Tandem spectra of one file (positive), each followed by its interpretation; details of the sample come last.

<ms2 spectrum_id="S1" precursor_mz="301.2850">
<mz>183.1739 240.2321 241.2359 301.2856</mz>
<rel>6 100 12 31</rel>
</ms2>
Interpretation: Likely lauramidopropyl dimethylamine oxide, CCCCCCCCCCCC(=O)NCCC[N+](C)(C)[O-] or a close isomer (C17H36N2O2, [M+H]+). Likely class: Fatty Acyls. Estimated probability 0.76. Retention 10.5 min.
Annotated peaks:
  m/z 183.1739 C12H23O+
  m/z 240.2321 C15H30NO+ (C2H7NO lost)
  m/z 301.2856 C17H37N2O2+ precursor
Candidates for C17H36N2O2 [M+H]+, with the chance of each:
  lauramidopropyl dimethylamine oxide, CCCCCCCCCCCC(=O)NCCC[N+](C)(C)[O-] 0.76
  none of these 0.24

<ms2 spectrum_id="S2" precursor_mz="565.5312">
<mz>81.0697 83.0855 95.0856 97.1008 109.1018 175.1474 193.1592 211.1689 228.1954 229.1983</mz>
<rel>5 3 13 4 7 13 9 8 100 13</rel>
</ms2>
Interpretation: Formula candidates: C35H69N2O3+ 0.63. If right, neutral C35H68N2O3, [M+H]+. If C35H69N2O3+: main product ions: 228.1954 C13H26NO2+, 211.1689 C13H23O2+, 193.1592 C13H21O+, 175.1474 C13H19+, 109.1018 C8H13+, 95.0856 C7H11+, 81.0697 C6H9+. Retention 18.9 min.

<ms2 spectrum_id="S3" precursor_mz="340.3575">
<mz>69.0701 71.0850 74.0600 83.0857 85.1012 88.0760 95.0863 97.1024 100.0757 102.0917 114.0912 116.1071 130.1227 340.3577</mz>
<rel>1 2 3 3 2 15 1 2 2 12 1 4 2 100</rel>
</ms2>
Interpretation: [M+H]+ of C22H45NO; a weak lead is Docosanamide, CCCCCCCCCCCCCCCCCCCCCC(N)=O or something close to it. Likely class: Fatty Acyls. Estimated probability 0.68. Retention 20.3 min.
Annotated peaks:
  m/z 69.0701 C5H9+
  m/z 71.0850 C5H11+
  m/z 74.0600 C3H8NO+
  m/z 83.0857 C6H11+
  m/z 85.1012 C6H13+
  m/z 88.0760 C4H10NO+
  m/z 95.0863 C7H11+
  m/z 100.0757 C5H10NO+
  m/z 102.0917 C5H12NO+
  m/z 114.0912 C6H12NO+
  m/z 116.1071 C6H14NO+
  m/z 130.1227 C7H16NO+
  m/z 340.3577 C22H46NO+ precursor
Candidates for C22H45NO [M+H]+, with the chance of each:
  Docosanamide, CCCCCCCCCCCCCCCCCCCCCC(N)=O 0.68
  none of these 0.32

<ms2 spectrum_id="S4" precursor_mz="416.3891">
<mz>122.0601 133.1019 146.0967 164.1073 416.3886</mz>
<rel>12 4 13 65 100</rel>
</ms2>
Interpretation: Best ion formula, uncertain: C28H50NO+. Estimated probability 0.90. Retention 20.8 min.
Annotated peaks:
  m/z 122.0601 C7H8NO+
  m/z 133.1019 C10H13+
  m/z 146.0967 C10H12N+
  m/z 164.1073 C10H14NO+
  m/z 416.3886 C28H50NO+ precursor
Candidates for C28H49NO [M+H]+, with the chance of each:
  4-(docos-13-enylamino)phenol, CCCCCCCCC=CCCCCCCCCCCCCNc1ccc(O)cc1 0.33
  1,2,4,5-tetramethyl-3-nitroso-6-octadecylbenzene, CCCCCCCCCCCCCCCCCCc1c(C)c(C)c(N=O)c(C)c1C 0.11
  none of these 0.56

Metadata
Mass spectrometer: impact II
This injection: run type: blank
Data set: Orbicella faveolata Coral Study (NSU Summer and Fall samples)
